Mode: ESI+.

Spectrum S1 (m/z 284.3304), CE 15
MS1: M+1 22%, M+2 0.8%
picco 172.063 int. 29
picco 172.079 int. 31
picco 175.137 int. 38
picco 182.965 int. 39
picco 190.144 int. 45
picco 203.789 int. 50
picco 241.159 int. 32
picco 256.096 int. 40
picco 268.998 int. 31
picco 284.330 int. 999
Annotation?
Ion formula probably C19H42N+. Retention time: 0.2 min.

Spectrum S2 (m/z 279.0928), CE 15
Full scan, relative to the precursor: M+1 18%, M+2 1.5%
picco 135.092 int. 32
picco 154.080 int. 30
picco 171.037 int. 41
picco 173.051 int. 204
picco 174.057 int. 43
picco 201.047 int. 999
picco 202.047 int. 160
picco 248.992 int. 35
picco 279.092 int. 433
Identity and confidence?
Tentatively Triphenylphosphine oxide, O=P(c1ccccc1)(c1ccccc1)c1ccccc1 (C18H15OP, [M+H]+). Likely class: Benzene and substituted derivatives. A better scan would help confirm this. Retention time: 0.4 min.
Possible structures for C18H15OP [M+H]+ (probability): Triphenylphosphine oxide, O=P(c1ccccc1)(c1ccccc1)c1ccccc1, p=0.70; none of these, p=0.30
Peak assignments: 279.092 = C18H16OP+ (precursor); 201.047 = C12H10OP+

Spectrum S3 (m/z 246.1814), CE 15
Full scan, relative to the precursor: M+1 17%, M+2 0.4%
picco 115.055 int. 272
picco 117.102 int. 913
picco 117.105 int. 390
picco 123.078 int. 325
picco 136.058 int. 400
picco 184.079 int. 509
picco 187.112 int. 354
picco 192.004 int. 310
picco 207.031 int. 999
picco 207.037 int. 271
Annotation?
Fragments with one fitting formula: 117.102 C5H13N2O+. No formula scored well. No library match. Retention time: 0.5 min.

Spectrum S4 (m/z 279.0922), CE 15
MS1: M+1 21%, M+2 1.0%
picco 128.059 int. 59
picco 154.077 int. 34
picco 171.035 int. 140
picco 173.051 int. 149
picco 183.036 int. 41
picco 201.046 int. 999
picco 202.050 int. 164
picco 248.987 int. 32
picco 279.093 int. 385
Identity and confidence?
Tentatively Triphenylphosphine oxide, O=P(c1ccccc1)(c1ccccc1)c1ccccc1 (C18H15OP, [M+H]+). Likely class: Benzene and substituted derivatives. A better scan would help confirm this. Retention time: 0.1 min.
Possible structures for C18H15OP [M+H]+ (probability): Triphenylphosphine oxide, O=P(c1ccccc1)(c1ccccc1)c1ccccc1, p=0.70; none of these, p=0.30
Peak assignments: 279.093 = C18H16OP+ (precursor); 201.046 = C12H10OP+

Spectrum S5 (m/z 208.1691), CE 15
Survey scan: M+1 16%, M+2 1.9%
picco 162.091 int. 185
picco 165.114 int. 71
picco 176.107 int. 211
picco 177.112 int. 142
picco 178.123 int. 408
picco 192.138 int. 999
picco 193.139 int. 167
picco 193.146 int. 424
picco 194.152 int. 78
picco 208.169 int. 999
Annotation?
Ion formula probably C13H22NO+. Another ion of the same compound would help confirm this. Retention time: 0.3 min.
Peak assignments: 208.169 = C13H22NO+ (precursor); 193.146 = C12H19NO+•; 192.138 = C12H18NO+; 178.123 = C11H16NO+

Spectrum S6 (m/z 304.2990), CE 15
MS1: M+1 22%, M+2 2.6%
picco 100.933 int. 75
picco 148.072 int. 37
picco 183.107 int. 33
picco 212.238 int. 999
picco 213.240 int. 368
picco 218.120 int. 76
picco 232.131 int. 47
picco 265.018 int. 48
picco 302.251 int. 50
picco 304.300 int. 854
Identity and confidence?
Tentatively Benzododecinium, CCCCCCCCCCCC[N+](C)(C)Cc1ccccc1 or a related isomer (C21H38N, [M]+). Likely class: Benzene and substituted derivatives. Retention time: 0.3 min.
Possible structures for C21H38N [M]+ (probability): Benzododecinium, CCCCCCCCCCCC[N+](C)(C)Cc1ccccc1, p=0.56; none of these, p=0.44
Peak assignments: 304.300 = C21H38N+ (precursor); 212.238 = C14H30N+

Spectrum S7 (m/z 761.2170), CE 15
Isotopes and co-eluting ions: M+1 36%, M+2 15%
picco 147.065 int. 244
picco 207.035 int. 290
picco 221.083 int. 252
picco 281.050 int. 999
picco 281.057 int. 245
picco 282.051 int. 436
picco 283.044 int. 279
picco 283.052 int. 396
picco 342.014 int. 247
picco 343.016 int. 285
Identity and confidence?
Reads as siloxane background ion. A better scan would help confirm this. Retention time: 0.2 min.

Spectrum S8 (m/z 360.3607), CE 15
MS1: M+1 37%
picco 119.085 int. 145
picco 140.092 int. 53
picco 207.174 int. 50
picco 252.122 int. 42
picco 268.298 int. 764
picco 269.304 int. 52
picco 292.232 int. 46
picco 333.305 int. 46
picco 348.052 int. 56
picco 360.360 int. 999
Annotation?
Ion formula probably C25H46N+. Retention time: 0.1 min.

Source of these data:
Mass spectrometer: Waters SYNAPT G2-S
